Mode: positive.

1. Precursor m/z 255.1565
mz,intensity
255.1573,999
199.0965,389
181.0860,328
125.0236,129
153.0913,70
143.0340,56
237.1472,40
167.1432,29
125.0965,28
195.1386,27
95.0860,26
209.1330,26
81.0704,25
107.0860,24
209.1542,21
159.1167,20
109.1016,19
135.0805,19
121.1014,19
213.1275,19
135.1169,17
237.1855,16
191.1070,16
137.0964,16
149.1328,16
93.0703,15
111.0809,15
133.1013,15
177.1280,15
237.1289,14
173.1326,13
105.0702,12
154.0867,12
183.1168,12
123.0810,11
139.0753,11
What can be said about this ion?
Tentative composition C12H24NaO4+. Another ion of the same compound would help confirm this. RT = 8.9 min

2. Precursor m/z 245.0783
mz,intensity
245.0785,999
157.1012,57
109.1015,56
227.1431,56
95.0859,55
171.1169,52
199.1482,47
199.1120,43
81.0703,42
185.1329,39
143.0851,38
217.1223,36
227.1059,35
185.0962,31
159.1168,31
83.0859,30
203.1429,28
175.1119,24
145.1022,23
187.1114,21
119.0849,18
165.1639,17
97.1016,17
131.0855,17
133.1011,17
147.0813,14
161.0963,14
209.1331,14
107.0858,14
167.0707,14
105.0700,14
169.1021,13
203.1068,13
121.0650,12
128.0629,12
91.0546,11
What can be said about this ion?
Ion C12H14NaO4+, likely [M+Na]+ of C12H14O4; structure open. RT = 8.9 min

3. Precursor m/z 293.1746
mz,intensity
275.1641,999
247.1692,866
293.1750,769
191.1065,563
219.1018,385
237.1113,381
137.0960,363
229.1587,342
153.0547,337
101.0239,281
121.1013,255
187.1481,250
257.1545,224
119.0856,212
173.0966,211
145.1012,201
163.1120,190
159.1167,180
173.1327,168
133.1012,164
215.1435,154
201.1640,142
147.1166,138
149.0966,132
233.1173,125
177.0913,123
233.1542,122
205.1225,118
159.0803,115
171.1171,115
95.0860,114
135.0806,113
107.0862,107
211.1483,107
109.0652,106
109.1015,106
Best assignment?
The ion is C17H25O4+. Estimated probability 1.00. RT = 8.8 min.
Peak assignments: 293.1750: C17H25O4+ precursor; 257.1545: C17H21O2+ (2 H2O lost); 247.1692: C16H23O2+ (CH2O2 lost); 233.1542: C15H21O2+ (C2H4O2 lost); 233.1173: C14H17O3+ (C3H8O lost); 229.1587: C16H21O+ (CH2O2 + H2O lost); 219.1018: C13H15O3+ (C4H10O lost); 215.1435: C15H19O+ (C2H6O3 lost); 211.1483: C16H19+ (CH6O4 lost); 205.1225: C13H17O2+ (C4H8O2 lost); 201.1640: C15H21+ (C2H4O4 lost); 191.1065: C12H15O2+; 187.1481: C14H19+; 177.0913: C11H13O2+; 173.1327: C13H17+; 173.0966: C12H13O+; 171.1171: C13H15+; 163.1120: C11H15O+; 159.1167: C12H15+; 159.0803: C11H11O+; 153.0547: C8H9O3+; 149.0966: C10H13O+; 147.1166: C11H15+; 145.1012: C11H13+; 137.0960: C9H13O+; 135.0806: C9H11O+; 133.1012: C10H13+; 121.1013: C9H13+; 119.0856: C9H11+; 109.1015: C8H13+; 109.0652: C7H9O+; 107.0862: C8H11+; 101.0239: C4H5O3+; 95.0860: C7H11+

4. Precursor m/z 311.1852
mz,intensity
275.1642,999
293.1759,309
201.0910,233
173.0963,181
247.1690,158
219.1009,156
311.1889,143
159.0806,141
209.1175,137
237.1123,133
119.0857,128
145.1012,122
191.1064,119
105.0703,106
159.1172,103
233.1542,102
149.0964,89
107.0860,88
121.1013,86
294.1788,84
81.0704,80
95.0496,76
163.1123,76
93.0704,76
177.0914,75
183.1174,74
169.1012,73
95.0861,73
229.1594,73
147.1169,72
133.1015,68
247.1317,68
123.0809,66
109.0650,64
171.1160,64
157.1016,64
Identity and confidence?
Ion C17H27O5+, likely [M+H]+ of C17H26O5; structure open. Estimated probability 0.83. RT = 8.8 min.
Peak assignments: 311.1889: C17H27O5+ precursor; 293.1759: C17H25O4+ (H2O lost); 275.1642: C17H23O3+ (2 H2O lost); 237.1123: C13H17O4+ (C4H10O lost); 233.1542: C15H21O2+ (C2H6O3 lost); 229.1594: C16H21O+ (CH6O4 lost); 209.1175: C12H17O3+; 191.1064: C12H15O2+; 183.1174: C14H15+; 177.0914: C11H13O2+; 169.1012: C13H13+; 163.1123: C11H15O+; 159.1172: C12H15+; 159.0806: C11H11O+; 157.1016: C12H13+; 149.0964: C10H13O+; 147.1169: C11H15+; 145.1012: C11H13+; 133.1015: C10H13+; 123.0809: C8H11O+; 121.1013: C9H13+; 119.0857: C9H11+; 109.0650: C7H9O+; 107.0860: C8H11+; 105.0703: C8H9+; 95.0861: C7H11+; 95.0496: C6H7O+; 93.0704: C7H9+; 81.0704: C6H9+

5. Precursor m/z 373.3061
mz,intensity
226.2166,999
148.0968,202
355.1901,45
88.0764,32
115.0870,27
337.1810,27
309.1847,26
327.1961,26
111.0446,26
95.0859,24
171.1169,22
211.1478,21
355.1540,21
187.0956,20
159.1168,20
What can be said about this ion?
Ion C20H41N2O4+, likely [M]+ of C20H41N2O4; structure open. Estimated probability 0.74. RT = 9.0 min.
Peak assignments: 226.2166: C14H28NO+; 148.0968: C6H14NO3+

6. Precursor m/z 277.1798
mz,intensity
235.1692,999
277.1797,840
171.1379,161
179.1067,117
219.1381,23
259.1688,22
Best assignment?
Ion C17H25O3+, likely [M+H]+ of C17H24O3; structure open. Estimated probability 0.73. RT = 9.0 min.
Ranked candidates for C17H24O3 [M+H]+: (3,6-ditert-butyl-2-formylphenyl) acetate, CC(=O)Oc1c(C(C)(C)C)ccc(C(C)(C)C)c1C=O: 0.09; (2,6-ditert-butyl-4-formylphenyl) acetate, CC(=O)Oc1c(C(C)(C)C)cc(C=O)cc1C(C)(C)C: 0.04; CC(=O)OC=C1C=C(C(C)(C)C)C(=O)C(C(C)(C)C)=C1: 0.03; other: 0.84
Peak assignments: 277.1797: C17H25O3+ precursor; 235.1692: C15H23O2+ (C2H2O lost); 179.1067: C11H15O2+ (C6H10O lost); 171.1379: C10H19O2+

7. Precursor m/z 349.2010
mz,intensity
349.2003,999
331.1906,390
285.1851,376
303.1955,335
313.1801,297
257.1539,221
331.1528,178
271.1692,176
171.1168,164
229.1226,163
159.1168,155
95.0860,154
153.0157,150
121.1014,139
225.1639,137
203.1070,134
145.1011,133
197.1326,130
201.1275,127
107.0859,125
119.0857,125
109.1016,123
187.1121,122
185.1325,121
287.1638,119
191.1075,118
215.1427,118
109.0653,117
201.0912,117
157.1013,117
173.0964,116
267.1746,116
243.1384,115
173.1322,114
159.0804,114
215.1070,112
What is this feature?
Ion C20H29O5+, likely [M+H]+ of C20H28O5; structure open. Estimated probability 0.83. RT = 8.8 min.
Peak assignments: 349.2003: C20H29O5+ precursor; 331.1906: C20H27O4+ (H2O lost); 313.1801: C20H25O3+ (2 H2O lost); 303.1955: C19H27O3+ (CH2O2 lost); 285.1851: C19H25O2+ (CH2O2 + H2O lost); 271.1692: C18H23O2+ (C2H6O3 lost); 267.1746: C19H23O+ (CH6O4 lost); 257.1539: C17H21O2+ (C3H8O3 lost); 243.1384: C16H19O2+; 229.1226: C15H17O2+; 225.1639: C17H21+; 215.1070: C14H15O2+; 203.1070: C13H15O2+; 201.1275: C14H17O+; 201.0912: C13H13O2+; 197.1326: C15H17+; 191.1075: C12H15O2+; 187.1121: C13H15O+; 185.1325: C14H17+; 173.1322: C13H17+; 173.0964: C12H13O+; 171.1168: C13H15+; 159.1168: C12H15+; 159.0804: C11H11O+; 157.1013: C12H13+; 145.1011: C11H13+; 121.1014: C9H13+; 119.0857: C9H11+; 109.1016: C8H13+; 109.0653: C7H9O+; 107.0859: C8H11+; 95.0860: C7H11+

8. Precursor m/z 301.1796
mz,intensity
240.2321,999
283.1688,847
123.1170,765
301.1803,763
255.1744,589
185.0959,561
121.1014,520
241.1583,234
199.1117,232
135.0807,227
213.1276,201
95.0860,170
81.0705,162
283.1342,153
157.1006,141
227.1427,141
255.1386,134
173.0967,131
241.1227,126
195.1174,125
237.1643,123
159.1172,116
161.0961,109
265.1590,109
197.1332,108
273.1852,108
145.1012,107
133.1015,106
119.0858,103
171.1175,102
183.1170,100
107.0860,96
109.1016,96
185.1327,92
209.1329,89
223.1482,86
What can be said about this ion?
The ion is C19H25O3+. Estimated probability 1.00. RT = 9.1 min.
Peak assignments: 301.1803: C19H25O3+ precursor; 273.1852: C18H25O2+ (CO lost); 265.1590: C19H21O+ (2 H2O lost); 255.1744: C18H23O+ (CH2O2 lost); 255.1386: C17H19O2+ (C2H6O lost); 241.1227: C16H17O2+ (C3H8O lost); 237.1643: C18H21+ (CH2O2 + H2O lost); 223.1482: C17H19+ (C2H6O3 lost); 213.1276: C15H17O+ (C4H8O2 lost); 209.1329: C16H17+ (C3H8O3 lost); 199.1117: C14H15O+; 197.1332: C15H17+; 195.1174: C15H15+; 185.1327: C14H17+; 185.0959: C13H13O+; 183.1170: C14H15+; 173.0967: C12H13O+; 171.1175: C13H15+; 161.0961: C11H13O+; 159.1172: C12H15+; 145.1012: C11H13+; 135.0807: C9H11O+; 133.1015: C10H13+; 123.1170: C9H15+; 121.1014: C9H13+; 119.0858: C9H11+; 109.1016: C8H13+; 107.0860: C8H11+; 95.0860: C7H11+; 81.0705: C6H9+

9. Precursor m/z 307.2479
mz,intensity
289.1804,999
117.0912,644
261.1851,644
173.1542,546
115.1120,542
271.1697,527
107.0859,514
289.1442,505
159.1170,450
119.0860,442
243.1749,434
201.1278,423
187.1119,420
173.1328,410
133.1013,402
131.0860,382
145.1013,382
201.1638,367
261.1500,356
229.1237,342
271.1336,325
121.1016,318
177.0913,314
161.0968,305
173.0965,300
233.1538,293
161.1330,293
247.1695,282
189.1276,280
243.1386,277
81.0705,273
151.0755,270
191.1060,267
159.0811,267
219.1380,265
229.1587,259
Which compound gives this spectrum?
The ion is C16H35O5+. A better scan would help confirm this. RT = 9.1 min

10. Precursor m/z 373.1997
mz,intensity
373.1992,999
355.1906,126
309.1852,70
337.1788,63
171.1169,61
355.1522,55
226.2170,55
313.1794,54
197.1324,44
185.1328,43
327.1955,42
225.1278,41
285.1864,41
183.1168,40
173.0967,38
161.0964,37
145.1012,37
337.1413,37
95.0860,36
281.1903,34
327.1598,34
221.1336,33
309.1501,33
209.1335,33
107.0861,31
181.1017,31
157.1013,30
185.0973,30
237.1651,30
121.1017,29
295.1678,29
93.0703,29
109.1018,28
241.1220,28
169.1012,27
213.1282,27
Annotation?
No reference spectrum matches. No formula scored well. Precursor loses H2O to 355.1906, 2 H2O to 337.1788, C2H4O2 to 313.1794, CH2O2 + H2O to 309.1852. Low-mass fragments fit 157.1013 C12H13+, 145.1012 C11H13+, 121.1017 C9H13+, 109.1018 C8H13+, 107.0861 C8H11+, 95.0860 C7H11+, 93.0703 C7H9+. RT = 8.8 min

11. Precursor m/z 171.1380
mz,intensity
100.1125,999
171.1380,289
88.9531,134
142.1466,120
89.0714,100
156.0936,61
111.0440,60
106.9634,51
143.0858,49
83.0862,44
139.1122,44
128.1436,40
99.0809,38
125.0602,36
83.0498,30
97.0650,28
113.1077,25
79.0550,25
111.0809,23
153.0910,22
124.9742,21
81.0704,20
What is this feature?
Ion C10H19O2+, likely [M+H]+ of C10H18O2; structure open. Some main peaks are unassigned, so the spectrum may be mixed. RT = 9.0 min

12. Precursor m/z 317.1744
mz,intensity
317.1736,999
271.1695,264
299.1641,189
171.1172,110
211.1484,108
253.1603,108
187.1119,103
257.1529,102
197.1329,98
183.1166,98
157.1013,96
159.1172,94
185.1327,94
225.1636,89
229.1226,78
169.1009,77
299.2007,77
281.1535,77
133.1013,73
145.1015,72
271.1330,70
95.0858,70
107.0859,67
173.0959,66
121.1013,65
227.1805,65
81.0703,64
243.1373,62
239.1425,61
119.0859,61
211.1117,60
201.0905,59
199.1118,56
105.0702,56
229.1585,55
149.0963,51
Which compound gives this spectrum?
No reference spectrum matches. No formula scored well. Precursor loses H2O to 299.1641, CH2O2 to 271.1695, CH2O2 + H2O to 253.1603, C6H10O4 to 171.1172. Low-mass fragments fit 171.1172 C13H15+, 159.1172 C12H15+, 157.1013 C12H13+, 149.0963 C10H13O+, 145.1015 C11H13+, 133.1013 C10H13+, 121.1013 C9H13+, 119.0859 C9H11+, 107.0859 C8H11+, 105.0702 C8H9+, 95.0858 C7H11+, 81.0703 C6H9+. RT = 9.0 min

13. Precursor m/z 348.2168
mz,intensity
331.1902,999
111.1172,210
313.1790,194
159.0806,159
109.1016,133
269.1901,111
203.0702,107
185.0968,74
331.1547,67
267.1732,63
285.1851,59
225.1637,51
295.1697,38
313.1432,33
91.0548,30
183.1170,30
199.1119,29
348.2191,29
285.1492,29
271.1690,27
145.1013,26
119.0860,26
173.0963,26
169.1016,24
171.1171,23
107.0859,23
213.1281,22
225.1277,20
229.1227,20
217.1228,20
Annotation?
Ion C20H30NO4+, likely [M+NH4]+ of C20H26O4; structure open. RT = 8.9 min

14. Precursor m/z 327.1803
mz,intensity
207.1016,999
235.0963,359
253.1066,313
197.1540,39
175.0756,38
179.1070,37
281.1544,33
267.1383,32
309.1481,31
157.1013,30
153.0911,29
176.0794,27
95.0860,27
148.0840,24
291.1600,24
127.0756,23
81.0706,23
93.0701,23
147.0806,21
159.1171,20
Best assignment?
Ion C17H27O6+, likely [M+H]+ of C17H26O6; structure open. Estimated probability 0.84. RT = 8.8 min.
Peak assignments: 207.1016: C12H15O3+

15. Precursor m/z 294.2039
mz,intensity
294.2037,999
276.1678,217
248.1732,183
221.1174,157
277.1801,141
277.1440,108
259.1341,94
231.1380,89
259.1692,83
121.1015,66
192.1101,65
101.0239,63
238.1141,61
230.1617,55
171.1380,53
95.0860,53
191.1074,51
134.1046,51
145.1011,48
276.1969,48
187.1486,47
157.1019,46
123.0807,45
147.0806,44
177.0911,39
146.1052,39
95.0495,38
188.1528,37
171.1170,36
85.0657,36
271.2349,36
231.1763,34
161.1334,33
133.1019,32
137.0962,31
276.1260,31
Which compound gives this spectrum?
The ion is C15H29NNaO3+. Another ion of the same compound would help confirm this. RT = 8.9 min

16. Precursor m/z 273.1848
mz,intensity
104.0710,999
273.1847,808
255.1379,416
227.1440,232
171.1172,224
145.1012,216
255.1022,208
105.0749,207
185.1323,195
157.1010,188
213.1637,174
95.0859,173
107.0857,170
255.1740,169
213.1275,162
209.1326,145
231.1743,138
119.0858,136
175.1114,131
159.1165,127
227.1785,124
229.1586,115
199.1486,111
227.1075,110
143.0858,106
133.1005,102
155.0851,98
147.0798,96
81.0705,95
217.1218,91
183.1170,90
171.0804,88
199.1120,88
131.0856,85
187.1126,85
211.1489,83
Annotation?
The ion is C18H25O2+. Estimated probability 1.00. RT = 9.1 min.
Peak assignments: 273.1847: C18H25O2+ precursor; 231.1743: C16H23O+ (C2H2O lost); 229.1586: C16H21O+ (C2H4O lost); 227.1440: C16H19O+ (C2H6O lost); 213.1637: C16H21+ (C2H4O2 lost); 213.1275: C15H17O+ (C3H8O lost); 211.1489: C16H19+ (C2H6O2 lost); 209.1326: C16H17+ (C2H8O2 lost); 199.1486: C15H19+ (C3H6O2 lost); 199.1120: C14H15O+ (C4H10O lost); 187.1126: C13H15O+ (C5H10O lost); 185.1323: C14H17+ (C4H8O2 lost); 183.1170: C14H15+ (C4H10O2 lost); 175.1114: C12H15O+ (C6H10O lost); 171.1172: C13H15+; 171.0804: C12H11O+; 159.1165: C12H15+; 157.1010: C12H13+; 155.0851: C12H11+; 145.1012: C11H13+; 143.0858: C11H11+; 131.0856: C10H11+; 119.0858: C9H11+; 107.0857: C8H11+; 95.0859: C7H11+; 81.0705: C6H9+

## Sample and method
Source given for the study: environmental samples
Mass spectrometer: Q Exactive
Study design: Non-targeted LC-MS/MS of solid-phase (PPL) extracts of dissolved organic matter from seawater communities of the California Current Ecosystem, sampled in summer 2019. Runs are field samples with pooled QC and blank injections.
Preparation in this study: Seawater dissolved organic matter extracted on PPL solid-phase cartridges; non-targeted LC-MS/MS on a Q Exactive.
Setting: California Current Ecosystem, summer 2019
Extract: PPL solid-phase extraction
Material: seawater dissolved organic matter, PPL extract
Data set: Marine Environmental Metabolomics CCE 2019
